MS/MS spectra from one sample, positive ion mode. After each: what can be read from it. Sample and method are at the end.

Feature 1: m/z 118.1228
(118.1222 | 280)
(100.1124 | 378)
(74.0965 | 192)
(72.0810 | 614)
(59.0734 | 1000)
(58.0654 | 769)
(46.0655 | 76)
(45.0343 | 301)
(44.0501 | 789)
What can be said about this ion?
Likely N,N-Diethylethanolamine, CCN(CC)CCO (C6H15NO, [M+H]+). Likely class: Organonitrogen compounds. Confidence 0.80. Retention time: 1693 s.
Possible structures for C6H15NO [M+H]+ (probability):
  N,N-Diethylethanolamine, CCN(CC)CCO (0.80)
  not listed (0.20)
Assigned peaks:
  118.1222 = C6H16NO+ precursor
  100.1124 = C6H14N+ (H2O lost)
  74.0965 = C4H12N+ (C2H4O lost)
  72.0810 = C4H10N+ (C2H6O lost)
  58.0654 = C3H8N+ (C3H8O lost)
  46.0655 = C2H8N+ (C4H8O lost)
  45.0343 = C2H5O+ (C4H11N lost)
  44.0501 = C2H6N+ (C4H10O lost)

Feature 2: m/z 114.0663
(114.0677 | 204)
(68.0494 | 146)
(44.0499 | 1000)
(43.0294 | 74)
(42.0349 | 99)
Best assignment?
[M+H]+ of C4H7N3O; a weak lead is Creatinine, CN1CC(=O)NC1=N or something close to it. Confidence 0.70. Retention time: 1694 s.
Possible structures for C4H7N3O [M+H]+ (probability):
  Creatinine, CN1CC(=O)NC1=N (0.50)
  not listed (0.50)
Assigned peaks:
  44.0499 = C2H6N+ (C2H2N2O lost)

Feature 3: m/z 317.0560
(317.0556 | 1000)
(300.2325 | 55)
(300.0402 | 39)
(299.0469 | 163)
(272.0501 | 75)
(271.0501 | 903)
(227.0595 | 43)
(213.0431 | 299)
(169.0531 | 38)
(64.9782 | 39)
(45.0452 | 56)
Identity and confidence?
Neutral losses: CH2O2 to 271.0501. Ranked ion formulas (unconfirmed): C15H10FN2O5+, score 0.68; C12H15Cl2N4O2+, score 0.17. Top candidate: [M+H]+ of C15H9FN2O5. If C15H10FN2O5+: main product ions: 299.0469 C15H8FN2O4+, 271.0501 C14H8FN2O3+. Retention time: 1699 s.

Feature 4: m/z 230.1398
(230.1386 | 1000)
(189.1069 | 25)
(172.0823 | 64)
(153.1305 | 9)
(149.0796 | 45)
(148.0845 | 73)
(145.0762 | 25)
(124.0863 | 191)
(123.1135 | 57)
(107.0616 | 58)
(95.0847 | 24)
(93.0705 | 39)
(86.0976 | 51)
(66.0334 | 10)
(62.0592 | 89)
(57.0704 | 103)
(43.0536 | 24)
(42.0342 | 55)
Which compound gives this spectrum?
Ion formula probably C12H16N5+. Confidence 0.62. Retention time: 1700 s.
Assigned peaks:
  230.1386 = C12H16N5+ precursor
  145.0762 = C9H9N2+ (C3H7N3 lost)
  124.0863 = C6H10N3+
  95.0847 = C7H11+
  93.0705 = C7H9+
  66.0334 = C4H4N+
  57.0704 = C4H9+
  43.0536 = C3H7+
  42.0342 = C2H4N+

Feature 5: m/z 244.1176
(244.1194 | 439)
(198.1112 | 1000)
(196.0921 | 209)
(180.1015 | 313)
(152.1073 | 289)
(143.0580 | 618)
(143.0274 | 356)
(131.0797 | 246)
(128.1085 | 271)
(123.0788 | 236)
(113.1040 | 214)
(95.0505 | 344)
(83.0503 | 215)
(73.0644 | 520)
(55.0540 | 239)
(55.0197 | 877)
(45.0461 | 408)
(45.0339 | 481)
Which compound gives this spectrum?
Ion formula probably C11H18NO5+. Retention time: 1707 s.

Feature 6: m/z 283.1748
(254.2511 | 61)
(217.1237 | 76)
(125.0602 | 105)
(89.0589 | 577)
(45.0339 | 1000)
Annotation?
[M+H]+ of C12H26O7; best candidate, uncertain: Hexaethylene glycol, OCCOCCOCCOCCOCCOCCO. Confidence 0.67. Retention time: 1716 s.
Possible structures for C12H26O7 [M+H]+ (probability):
  Hexaethylene glycol, OCCOCCOCCOCCOCCOCCO (0.67)
  not listed (0.33)
Assigned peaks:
  125.0602 = C7H9O2+
  89.0589 = C4H9O2+
  45.0339 = C2H5O+

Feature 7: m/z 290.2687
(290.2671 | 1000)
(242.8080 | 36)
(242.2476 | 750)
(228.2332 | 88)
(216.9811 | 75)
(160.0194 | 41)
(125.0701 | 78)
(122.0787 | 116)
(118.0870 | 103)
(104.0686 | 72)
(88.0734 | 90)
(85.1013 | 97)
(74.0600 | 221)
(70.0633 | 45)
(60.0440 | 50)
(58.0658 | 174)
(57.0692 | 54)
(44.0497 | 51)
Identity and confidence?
Likely formula C16H35NO3 ([M+H]+, ion C16H36NO3+). Confidence 0.86. Retention time: 1721 s.
Assigned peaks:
  290.2671 = C16H36NO3+ precursor
  242.2476 = C15H32NO+ (CH4O2 lost)
  228.2332 = C14H30NO+ (C2H6O2 lost)
  118.0870 = C5H12NO2+
  85.1013 = C6H13+
  74.0600 = C3H8NO+
  60.0440 = C2H6NO+
  58.0658 = C3H8N+
  57.0692 = C4H9+
  44.0497 = C2H6N+

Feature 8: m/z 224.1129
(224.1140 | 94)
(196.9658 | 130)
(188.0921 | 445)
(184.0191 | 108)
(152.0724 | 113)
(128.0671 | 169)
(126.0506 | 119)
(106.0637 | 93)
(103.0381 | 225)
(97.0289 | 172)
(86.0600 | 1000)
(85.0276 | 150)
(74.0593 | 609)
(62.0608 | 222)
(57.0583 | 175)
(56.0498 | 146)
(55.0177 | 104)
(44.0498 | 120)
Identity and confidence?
Likely formula C8H17NO6 ([M+H]+, ion C8H18NO6+). Confidence 0.73. Retention time: 1722 s.
Possible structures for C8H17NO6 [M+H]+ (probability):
  2-aminoethyl beta-glucoside, NCCOC1OC(CO)C(O)C(O)C1O (0.07)
  4-(2-aminoethoxy)-6-(hydroxymethyl)oxane-2,3,5-triol, NCCOC1C(O)C(O)OC(CO)C1O (0.04)
  not listed (0.89)
Assigned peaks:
  224.1140 = C8H18NO6+ precursor
  188.0921 = C8H14NO4+ (2 H2O lost)
  103.0381 = C4H7O3+
  97.0289 = C5H5O2+
  86.0600 = C4H8NO+
  85.0276 = C4H5O2+
  74.0593 = C3H8NO+
  62.0608 = C2H8NO+
  56.0498 = C3H6N+
  55.0177 = C3H3O+
  44.0498 = C2H6N+

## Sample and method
Organism: Homo sapiens
MS platform: 6545 Q-TOF LC/MS
Study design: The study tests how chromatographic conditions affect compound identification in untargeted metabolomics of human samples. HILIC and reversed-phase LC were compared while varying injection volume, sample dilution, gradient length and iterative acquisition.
Dose: 10 uL injection
Data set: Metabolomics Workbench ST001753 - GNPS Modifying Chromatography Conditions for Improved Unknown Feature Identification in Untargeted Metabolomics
